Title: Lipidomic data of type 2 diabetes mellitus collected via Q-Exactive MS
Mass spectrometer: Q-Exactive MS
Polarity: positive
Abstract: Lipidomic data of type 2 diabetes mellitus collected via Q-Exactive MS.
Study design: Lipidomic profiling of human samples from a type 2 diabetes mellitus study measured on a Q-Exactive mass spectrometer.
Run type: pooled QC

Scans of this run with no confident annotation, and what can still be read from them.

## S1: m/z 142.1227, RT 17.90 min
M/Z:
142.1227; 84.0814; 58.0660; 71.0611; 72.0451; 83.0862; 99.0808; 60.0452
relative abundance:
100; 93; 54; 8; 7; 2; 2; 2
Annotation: Likely formula C8H15NO ([M+H]+, ion C8H16NO+). Confidence 0.72.
Assigned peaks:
  142.1227 = C8H16NO+ precursor
  84.0814 = C5H10N+ loss of C3H6O
  72.0451 = C3H6NO+ loss of C5H10
  58.0660 = C3H8N+ loss of C5H8O

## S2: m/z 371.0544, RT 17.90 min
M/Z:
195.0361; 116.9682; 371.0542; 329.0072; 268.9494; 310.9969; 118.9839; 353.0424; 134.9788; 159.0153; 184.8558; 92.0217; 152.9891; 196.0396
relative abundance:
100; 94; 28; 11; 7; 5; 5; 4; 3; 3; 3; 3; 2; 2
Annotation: Likely metal adduct ion. Confidence 0.78.

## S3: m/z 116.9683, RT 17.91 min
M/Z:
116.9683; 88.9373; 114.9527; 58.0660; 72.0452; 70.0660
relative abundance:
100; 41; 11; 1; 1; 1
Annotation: Likely inorganic or metal-containing ion. Confidence 0.80.

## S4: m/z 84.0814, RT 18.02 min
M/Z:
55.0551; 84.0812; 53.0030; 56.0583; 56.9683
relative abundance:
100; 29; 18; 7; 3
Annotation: Tentative composition C5H10N+. Confidence 0.85.
Assigned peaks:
  84.0812 = C5H10N+ precursor
  55.0551 = C4H7+ loss of CH3N

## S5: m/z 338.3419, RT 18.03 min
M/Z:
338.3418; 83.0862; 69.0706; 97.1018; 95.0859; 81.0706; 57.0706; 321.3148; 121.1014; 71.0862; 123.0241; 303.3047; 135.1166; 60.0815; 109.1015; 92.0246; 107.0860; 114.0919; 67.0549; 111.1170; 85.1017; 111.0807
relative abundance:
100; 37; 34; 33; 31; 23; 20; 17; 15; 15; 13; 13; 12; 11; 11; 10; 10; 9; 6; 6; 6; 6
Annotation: Likely formula C22H43NO ([M+H]+, ion C22H44NO+). Class: Fatty Acyls. Confidence 0.92.
Assigned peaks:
  338.3418 = C22H44NO+ precursor
  135.1166 = C10H15+
  121.1014 = C9H13+
  114.0919 = C6H12NO+
  111.1170 = C8H15+
  111.0807 = C7H11O+
  109.1015 = C8H13+
  107.0860 = C8H11+
  97.1018 = C7H13+
  95.0859 = C7H11+
  85.1017 = C6H13+
  83.0862 = C6H11+
  81.0706 = C6H9+
  71.0862 = C5H11+
  69.0706 = C5H9+
  67.0549 = C5H7+
  60.0815 = C3H10N+
  57.0706 = C4H9+

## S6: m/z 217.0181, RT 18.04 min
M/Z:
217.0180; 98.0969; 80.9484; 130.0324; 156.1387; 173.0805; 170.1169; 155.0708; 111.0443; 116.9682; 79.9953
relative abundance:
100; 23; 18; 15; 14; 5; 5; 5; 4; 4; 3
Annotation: Likely inorganic or metal-containing ion. A better scan would help confirm this. Confidence 0.78.

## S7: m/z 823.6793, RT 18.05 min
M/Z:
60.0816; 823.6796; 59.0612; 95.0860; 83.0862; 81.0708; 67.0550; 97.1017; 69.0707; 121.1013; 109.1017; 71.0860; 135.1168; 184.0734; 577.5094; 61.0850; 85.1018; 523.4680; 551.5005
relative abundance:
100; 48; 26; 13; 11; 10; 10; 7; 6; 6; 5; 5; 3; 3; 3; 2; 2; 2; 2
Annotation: Tentative composition C51H92NaO6+. A better scan would help confirm this. Much of the strong signal is not assigned to this ion.

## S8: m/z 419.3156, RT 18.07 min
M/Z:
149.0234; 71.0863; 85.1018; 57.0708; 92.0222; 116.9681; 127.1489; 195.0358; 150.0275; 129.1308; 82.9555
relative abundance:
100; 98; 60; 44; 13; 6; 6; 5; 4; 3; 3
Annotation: Likely formula C26H42O4 ([M+H]+, ion C26H43O4+). Confidence 0.98.
Possible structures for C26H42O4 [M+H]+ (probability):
  Diisononyl phthalate, CC(C)CCCCCCOC(=O)c1ccccc1C(=O)OCCCCCCC(C)C 30%
  Bis(3,5,5-trimethylhexyl) phthalate, CC(CCOC(=O)c1ccccc1C(=O)OCCC(C)CC(C)(C)C)CC(C)(C)C 5%
  bis(2,4-dimethylheptyl) benzene-1,2-dicarboxylate, CCCC(C)CC(C)COC(=O)c1ccccc1C(=O)OCC(C)CC(C)CCC 3%
  none of these 62%
Assigned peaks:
  149.0234 = C8H5O3+
  127.1489 = C9H19+
  85.1018 = C6H13+
  71.0863 = C5H11+
  57.0708 = C4H9+
